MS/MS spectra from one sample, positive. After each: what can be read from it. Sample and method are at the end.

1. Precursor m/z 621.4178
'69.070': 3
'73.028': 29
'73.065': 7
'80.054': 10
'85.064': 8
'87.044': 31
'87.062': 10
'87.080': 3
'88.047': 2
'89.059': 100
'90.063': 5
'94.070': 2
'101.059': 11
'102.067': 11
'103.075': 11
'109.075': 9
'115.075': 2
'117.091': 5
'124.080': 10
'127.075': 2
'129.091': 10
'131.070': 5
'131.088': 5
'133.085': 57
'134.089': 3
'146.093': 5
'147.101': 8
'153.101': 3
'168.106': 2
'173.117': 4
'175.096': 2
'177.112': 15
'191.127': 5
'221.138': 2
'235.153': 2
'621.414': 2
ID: By mass alone: 89.059 C4H9O2+, 87.044 C4H7O2+, 73.028 C3H5O2+. Often a marker: 89.059 (polyethylene glycol unit); isomers are possible. Tentative formulas, best first: C32H61O11+ (81% of fragment height). Top candidate: [M+H]+ of C32H60O11. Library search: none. Retention 28.1 min.

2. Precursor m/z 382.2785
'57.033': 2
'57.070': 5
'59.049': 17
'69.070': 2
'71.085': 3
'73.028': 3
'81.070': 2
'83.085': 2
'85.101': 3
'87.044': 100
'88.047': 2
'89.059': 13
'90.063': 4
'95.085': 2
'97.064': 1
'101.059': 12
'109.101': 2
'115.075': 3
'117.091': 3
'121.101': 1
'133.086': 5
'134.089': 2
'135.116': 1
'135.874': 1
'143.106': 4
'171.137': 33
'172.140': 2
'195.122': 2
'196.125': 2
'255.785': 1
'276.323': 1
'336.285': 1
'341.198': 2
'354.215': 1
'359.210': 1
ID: C18H40NO7+; most likely C18H36O7 as [M+NH4]+. No structure assigned. Retention 28.2 min.

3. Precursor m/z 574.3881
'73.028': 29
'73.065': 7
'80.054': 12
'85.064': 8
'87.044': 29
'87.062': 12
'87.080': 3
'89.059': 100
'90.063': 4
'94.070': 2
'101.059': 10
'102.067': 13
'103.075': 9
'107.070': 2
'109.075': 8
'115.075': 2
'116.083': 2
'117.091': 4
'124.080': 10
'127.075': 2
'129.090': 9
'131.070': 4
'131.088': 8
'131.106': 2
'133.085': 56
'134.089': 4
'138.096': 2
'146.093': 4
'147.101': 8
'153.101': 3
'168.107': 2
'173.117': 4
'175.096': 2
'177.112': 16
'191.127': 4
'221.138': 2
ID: By mass alone: 89.059 C4H9O2+, 87.044 C4H7O2+, 73.028 C3H5O2+. Often a marker: 89.059 (polyethylene glycol unit); isomers are possible. No formula scored well. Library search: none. Retention 28.1 min.

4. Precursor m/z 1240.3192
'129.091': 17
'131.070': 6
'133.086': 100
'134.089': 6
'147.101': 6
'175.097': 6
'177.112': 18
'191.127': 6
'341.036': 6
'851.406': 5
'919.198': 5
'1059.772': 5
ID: By mass alone: 147.101 C7H15O3+, 131.070 C6H11O3+, 129.091 C7H13O2+. No formula scored well. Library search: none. Retention 28.1 min.

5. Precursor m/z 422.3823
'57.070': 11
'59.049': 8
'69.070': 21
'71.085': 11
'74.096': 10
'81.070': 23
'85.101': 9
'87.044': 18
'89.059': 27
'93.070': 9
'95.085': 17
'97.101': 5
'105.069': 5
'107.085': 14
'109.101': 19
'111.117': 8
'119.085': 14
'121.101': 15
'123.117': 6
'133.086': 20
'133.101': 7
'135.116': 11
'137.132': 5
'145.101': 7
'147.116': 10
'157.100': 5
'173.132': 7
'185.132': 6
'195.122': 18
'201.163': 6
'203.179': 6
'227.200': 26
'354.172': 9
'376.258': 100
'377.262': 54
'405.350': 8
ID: Peaks explained: 227.200 C14H27O2+, 81.070 C6H9+, 69.070 C5H9+. Ion formula probably C23H52NO5+. Retention 28.1 min.
Candidates for C23H48O5 [M+NH4]+, with the chance of each: 2-[2-[2-(2-pentadecoxyethoxy)ethoxy]ethoxy]ethanol, CCCCCCCCCCCCCCCOCCOCCOCCOCCO 0.16 | other 0.84

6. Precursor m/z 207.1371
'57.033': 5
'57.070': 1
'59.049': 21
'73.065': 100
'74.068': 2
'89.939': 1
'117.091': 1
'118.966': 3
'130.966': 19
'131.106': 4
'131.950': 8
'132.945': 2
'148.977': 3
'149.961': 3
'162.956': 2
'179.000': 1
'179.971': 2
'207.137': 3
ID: Main product ions: 73.065 C4H9O+, 59.049 C3H7O+, 57.033 C3H5O+. Ion formula probably C13H19O2+. Retention 28.1 min.

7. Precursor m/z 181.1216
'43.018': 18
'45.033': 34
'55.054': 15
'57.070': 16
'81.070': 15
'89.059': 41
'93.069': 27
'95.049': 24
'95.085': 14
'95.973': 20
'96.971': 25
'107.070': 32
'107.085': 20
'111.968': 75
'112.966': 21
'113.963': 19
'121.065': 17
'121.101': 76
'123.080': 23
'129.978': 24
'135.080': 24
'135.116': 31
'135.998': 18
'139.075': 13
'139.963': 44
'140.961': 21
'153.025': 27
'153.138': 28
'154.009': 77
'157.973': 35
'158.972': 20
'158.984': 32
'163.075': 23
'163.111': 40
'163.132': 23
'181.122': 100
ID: Neutral losses: H2O to 163.111, CH2O2 to 135.116, C2H6O to 135.080, C2H4O2 to 121.101. Fragments: 163.111 C11H15O+, 135.116 C10H15+, 121.101 C9H13+, 45.033 C2H5O+. C11H17O2+; most likely C11H16O2 as [M+H]+. No structure assigned. Retention 28.2 min.

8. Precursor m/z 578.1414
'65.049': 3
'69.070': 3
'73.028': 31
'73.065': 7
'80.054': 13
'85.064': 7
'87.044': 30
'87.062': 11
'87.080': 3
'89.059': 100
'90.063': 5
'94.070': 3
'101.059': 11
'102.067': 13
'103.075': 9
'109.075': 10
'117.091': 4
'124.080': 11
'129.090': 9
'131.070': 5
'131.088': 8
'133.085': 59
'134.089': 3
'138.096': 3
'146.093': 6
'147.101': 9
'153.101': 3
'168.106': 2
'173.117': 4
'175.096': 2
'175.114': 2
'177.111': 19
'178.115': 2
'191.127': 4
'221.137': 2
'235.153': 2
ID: By mass alone: 89.059 C4H9O2+, 87.044 C4H7O2+, 73.028 C3H5O2+. Often a marker: 89.059 (polyethylene glycol unit); isomers are possible. Tentative formulas, best first: C25H28N3O11S+ (80% of fragment height). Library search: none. Retention 28.1 min.

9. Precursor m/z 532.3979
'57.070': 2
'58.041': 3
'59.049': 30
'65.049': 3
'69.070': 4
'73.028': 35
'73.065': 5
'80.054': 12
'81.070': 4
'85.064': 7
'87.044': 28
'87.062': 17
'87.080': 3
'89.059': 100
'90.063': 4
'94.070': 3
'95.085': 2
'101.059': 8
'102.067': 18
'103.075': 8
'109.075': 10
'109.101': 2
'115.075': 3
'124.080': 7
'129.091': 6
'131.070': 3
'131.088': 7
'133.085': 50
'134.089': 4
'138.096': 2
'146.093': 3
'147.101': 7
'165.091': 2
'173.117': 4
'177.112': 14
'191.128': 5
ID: By mass alone: 89.059 C4H9O2+, 73.028 C3H5O2+, 59.049 C3H7O+. Often a marker: 89.059 (polyethylene glycol unit); isomers are possible. No formula scored well. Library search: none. Retention 28.1 min.

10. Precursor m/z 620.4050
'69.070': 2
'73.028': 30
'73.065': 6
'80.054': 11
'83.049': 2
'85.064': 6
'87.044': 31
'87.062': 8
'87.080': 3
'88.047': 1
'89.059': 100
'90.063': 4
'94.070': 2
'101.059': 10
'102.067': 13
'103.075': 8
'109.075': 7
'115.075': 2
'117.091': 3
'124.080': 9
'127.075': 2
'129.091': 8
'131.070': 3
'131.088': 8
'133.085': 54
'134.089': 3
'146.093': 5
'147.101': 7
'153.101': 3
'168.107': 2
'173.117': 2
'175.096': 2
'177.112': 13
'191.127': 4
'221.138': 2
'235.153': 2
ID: By mass alone: 89.059 C4H9O2+, 87.044 C4H7O2+, 73.028 C3H5O2+. Often a marker: 89.059 (polyethylene glycol unit); isomers are possible. No formula scored well. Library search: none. Retention 28.2 min.

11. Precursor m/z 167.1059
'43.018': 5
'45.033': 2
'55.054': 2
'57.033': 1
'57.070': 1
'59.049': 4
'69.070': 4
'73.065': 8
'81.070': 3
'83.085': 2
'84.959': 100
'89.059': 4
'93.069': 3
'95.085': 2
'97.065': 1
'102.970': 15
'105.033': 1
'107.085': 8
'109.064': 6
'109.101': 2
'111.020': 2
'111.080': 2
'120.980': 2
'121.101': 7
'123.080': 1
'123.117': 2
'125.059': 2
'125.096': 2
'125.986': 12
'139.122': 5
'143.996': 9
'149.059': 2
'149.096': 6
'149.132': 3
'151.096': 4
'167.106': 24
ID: Ion formula probably C10H15O2+. Much of the strong signal is not assigned to this ion. Retention 28.2 min.

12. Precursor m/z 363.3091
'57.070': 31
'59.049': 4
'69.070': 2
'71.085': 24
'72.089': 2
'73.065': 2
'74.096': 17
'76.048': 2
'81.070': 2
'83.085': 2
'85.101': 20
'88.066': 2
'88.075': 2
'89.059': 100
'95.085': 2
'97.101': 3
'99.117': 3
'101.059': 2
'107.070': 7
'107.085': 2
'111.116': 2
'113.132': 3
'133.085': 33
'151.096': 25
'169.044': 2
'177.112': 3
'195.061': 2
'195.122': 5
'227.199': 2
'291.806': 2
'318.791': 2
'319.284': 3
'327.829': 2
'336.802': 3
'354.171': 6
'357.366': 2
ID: Tentatively 2-[2-[2-[2-(5-methylundecoxy)ethoxy]ethoxy]ethoxy]ethanol, CCCCCCC(C)CCCCOCCOCCOCCOCCO or a related isomer (C20H42O5, [M+H]+). Likely class: Organooxygen compounds. Retention 28.2 min.
Candidates for C20H42O5 [M+H]+, with the chance of each: 3,6,9,12-Tetraoxatetracosan-1-ol, CCCCCCCCCCCCOCCOCCOCCOCCO 0.30 | 2-[2-[2-[2-(3-methylundecoxy)ethoxy]ethoxy]ethoxy]ethanol, CCCCCCCCC(C)CCOCCOCCOCCOCCO 0.07 | 2-[2-[2-[2-(5-methylundecoxy)ethoxy]ethoxy]ethoxy]ethanol, CCCCCCC(C)CCCCOCCOCCOCCOCCO 0.06 | 2-[2-[2-[2-(4-methylundecoxy)ethoxy]ethoxy]ethoxy]ethanol, CCCCCCCC(C)CCCOCCOCCOCCOCCO 0.03 | other 0.54

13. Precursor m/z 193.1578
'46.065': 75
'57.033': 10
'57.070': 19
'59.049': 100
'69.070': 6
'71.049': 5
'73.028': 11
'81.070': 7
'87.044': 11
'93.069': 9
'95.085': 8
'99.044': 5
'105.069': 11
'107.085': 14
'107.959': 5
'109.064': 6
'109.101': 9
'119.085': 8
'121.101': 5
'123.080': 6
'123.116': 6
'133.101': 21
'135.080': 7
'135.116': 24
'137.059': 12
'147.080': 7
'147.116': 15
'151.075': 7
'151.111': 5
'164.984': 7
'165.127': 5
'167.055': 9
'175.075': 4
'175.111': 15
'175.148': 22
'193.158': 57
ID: Neutral losses: H2O to 175.148, C2H6O to 147.116. C13H21O+; most likely C13H20O as [M+H]+. No structure assigned. Retention 28.2 min.

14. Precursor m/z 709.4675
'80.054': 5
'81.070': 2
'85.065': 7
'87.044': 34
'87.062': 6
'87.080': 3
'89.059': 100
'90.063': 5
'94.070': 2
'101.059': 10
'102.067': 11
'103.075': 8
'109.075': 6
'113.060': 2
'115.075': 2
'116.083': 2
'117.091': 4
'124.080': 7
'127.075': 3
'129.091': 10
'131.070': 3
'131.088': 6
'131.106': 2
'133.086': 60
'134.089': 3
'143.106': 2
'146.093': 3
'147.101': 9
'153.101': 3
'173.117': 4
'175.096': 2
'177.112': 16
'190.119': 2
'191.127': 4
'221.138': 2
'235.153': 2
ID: By mass alone: 101.059 C5H9O2+, 89.059 C4H9O2+, 87.044 C4H7O2+. Often a marker: 89.059 (polyethylene glycol unit); isomers are possible. No formula scored well. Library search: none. Retention 28.1 min.

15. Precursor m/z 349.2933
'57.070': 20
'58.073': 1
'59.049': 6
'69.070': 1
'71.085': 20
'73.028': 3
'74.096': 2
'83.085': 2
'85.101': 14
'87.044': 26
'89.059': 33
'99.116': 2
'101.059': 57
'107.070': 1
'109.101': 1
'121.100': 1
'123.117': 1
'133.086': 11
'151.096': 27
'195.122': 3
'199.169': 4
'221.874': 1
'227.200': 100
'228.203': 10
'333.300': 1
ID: Fragments: 151.096 C6H15O4+, 101.059 C5H9O2+, 87.044 C4H7O2+, 85.101 C6H13+, 71.085 C5H11+, 57.070 C4H9+. Ion formula probably C19H41O5+. Likely class: Organooxygen compounds. Retention 28.1 min.

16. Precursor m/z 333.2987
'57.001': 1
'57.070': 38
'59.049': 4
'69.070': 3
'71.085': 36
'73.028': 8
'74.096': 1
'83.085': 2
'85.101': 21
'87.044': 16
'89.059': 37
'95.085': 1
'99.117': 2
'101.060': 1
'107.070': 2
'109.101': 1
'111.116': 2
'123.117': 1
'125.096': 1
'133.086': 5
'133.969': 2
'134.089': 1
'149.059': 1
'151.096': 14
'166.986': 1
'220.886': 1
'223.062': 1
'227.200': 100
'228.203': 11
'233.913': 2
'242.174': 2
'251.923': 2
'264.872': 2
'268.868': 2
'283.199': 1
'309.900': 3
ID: Main product ions: 85.101 C6H13+, 71.085 C5H11+, 57.070 C4H9+. The ion is C19H41O4+. Likely class: Organooxygen compounds. Retention 28.2 min.

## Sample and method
Organism: Archangium primigenium
MS platform: Orbitrap Fusion
Method: Orbitrap Fusion
Data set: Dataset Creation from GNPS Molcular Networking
